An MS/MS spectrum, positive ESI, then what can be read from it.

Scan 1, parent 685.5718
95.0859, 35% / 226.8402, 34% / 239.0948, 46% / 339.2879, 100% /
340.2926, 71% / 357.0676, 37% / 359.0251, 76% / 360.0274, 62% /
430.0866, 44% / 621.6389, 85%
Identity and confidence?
Fragments with one fitting formula: 95.0859 C7H11+. No formula scored well. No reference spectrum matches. It comes off at 817 s. CE 25.

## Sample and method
MS platform: Thermo Q Exactive Plus Orbitrap
Method: positive mode, reversed phase C18
Run type: pooled QC
Sample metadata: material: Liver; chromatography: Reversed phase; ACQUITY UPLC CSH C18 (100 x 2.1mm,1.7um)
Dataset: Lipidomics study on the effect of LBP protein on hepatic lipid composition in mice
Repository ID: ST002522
